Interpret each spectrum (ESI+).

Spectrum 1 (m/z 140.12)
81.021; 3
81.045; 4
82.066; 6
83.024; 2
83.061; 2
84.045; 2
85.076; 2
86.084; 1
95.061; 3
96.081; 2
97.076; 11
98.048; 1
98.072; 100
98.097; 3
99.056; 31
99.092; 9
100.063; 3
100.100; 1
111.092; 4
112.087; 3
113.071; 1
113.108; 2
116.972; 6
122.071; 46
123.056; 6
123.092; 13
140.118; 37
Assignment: Small ions: 123.092 C7H11N2+, 99.092 C5H11N2+, 97.076 C5H9N2+, 82.066 C5H8N+. tR 540 s.

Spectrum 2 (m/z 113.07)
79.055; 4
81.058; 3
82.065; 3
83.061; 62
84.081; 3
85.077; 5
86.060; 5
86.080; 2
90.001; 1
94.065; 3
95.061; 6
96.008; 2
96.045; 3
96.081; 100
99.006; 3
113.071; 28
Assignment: Small ions: 95.061 C5H7N2+, 83.061 C4H7N2+. tR 540 s.

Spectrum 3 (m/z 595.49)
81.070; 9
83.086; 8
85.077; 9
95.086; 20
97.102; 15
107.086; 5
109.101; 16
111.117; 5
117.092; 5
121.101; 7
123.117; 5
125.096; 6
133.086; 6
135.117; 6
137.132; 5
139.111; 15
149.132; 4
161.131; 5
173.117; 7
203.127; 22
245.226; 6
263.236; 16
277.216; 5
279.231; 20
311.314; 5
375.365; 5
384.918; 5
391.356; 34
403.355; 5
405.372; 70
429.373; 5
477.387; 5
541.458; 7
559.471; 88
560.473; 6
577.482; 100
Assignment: Small ions: 135.117 C10H15+, 133.086 C6H13O3+, 121.101 C9H13+, 111.117 C8H15+, 109.101 C8H13+, 97.102 C7H13+, 95.086 C7H11+, 85.077 C4H9N2+, 83.086 C6H11+, 81.070 C6H9+. tR 540 s.

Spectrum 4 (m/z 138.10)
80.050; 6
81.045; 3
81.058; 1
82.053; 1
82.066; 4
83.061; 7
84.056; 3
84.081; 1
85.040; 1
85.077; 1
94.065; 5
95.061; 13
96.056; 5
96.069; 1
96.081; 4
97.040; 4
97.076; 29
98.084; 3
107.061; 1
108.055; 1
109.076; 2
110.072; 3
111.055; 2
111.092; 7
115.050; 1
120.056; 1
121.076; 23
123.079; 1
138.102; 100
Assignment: Unassigned. tR 541 s.

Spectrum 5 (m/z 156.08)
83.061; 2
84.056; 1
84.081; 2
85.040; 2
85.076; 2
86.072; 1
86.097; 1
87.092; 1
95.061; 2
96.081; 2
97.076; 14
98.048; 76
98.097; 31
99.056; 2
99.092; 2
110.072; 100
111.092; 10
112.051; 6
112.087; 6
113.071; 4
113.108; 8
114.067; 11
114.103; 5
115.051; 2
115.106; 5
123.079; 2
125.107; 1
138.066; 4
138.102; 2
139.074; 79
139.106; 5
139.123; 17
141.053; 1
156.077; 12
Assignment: Not annotated. tR 541 s.

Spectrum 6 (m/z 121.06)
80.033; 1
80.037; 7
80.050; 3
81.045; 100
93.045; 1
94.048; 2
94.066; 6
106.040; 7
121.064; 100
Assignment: No confident match or formula. tR 541 s.

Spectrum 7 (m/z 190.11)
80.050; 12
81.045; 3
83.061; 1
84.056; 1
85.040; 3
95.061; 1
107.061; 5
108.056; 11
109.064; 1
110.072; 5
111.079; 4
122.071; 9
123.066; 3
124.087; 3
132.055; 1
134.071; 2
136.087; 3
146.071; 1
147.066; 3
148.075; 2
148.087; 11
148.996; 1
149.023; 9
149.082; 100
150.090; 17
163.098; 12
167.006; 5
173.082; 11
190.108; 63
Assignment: Small ions: 173.082 C9H9N4+, 163.098 C8H11N4+, 149.082 C7H9N4+, 148.087 C8H10N3+, 122.071 C6H8N3+. tR 541 s.

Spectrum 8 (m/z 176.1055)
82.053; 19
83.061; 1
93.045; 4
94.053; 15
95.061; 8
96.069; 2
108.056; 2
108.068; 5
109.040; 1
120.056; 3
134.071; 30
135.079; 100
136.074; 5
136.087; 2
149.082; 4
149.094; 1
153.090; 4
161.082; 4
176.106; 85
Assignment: Small ions: 134.071 C7H8N3+. tR 542 s.

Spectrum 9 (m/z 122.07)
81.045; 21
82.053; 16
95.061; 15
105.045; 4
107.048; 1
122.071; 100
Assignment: Small ions: 105.045 C6H5N2+, 95.061 C5H7N2+, 81.045 C4H5N2+. tR 543 s.

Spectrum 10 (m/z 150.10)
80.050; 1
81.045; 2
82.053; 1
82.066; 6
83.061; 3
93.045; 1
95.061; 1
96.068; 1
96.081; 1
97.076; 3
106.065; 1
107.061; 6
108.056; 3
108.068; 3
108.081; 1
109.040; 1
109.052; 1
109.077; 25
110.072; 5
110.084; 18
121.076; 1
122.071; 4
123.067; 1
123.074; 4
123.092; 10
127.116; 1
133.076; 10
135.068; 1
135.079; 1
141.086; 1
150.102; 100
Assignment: Small ions: 97.076 C5H9N2+, 83.061 C4H7N2+, 82.066 C5H8N+. tR 544 s.

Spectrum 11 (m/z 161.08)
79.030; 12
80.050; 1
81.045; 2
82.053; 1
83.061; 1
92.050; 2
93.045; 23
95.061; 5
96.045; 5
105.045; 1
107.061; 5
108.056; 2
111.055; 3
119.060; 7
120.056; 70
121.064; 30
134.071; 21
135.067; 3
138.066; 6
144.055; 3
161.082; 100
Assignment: Small ions: 107.061 C6H7N2+, 96.045 C5H6NO+, 95.061 C5H7N2+, 93.045 C5H5N2+, 79.030 C4H3N2+. tR 544 s.

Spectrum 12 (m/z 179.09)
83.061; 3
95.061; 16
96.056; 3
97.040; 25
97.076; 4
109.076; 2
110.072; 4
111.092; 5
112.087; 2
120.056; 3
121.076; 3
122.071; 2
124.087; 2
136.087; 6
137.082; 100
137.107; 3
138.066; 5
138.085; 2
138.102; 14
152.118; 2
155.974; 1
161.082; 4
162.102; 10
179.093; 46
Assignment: Small ions: 137.082 C6H9N4+, 97.040 C4H5N2O+, 95.061 C5H7N2+. tR 544 s.

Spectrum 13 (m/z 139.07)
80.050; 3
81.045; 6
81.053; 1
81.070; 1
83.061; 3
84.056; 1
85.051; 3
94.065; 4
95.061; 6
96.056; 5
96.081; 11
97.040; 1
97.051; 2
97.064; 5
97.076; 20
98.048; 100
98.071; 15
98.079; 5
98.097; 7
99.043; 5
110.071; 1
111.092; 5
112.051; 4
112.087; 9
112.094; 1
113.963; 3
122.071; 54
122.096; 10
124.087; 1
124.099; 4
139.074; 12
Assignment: Not annotated. tR 544 s.

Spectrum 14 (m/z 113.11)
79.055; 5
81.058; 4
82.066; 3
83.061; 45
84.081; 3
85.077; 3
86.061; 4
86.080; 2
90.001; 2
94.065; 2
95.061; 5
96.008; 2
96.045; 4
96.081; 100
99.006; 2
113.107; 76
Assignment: Unassigned. tR 545 s.

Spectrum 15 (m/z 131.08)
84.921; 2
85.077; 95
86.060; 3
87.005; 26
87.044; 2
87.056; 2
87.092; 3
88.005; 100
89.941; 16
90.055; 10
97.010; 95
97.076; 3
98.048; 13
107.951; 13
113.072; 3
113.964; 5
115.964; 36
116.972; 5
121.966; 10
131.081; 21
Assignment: Small ions: 90.055 C3H8NO2+, 85.077 C4H9N2+. tR 545 s.

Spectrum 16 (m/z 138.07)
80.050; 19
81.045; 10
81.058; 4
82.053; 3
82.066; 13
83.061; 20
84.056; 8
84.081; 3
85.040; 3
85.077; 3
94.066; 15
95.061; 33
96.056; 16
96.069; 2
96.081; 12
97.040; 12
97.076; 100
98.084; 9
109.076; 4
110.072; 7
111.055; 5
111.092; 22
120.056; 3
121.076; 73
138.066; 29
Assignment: Unknown. tR 545 s.

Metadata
Organism or sample type: Homo sapiens
Acquired on: Q Exactive
Material: feces
Method: Q Exactive
Dataset: AMG SeedGrant
MassIVE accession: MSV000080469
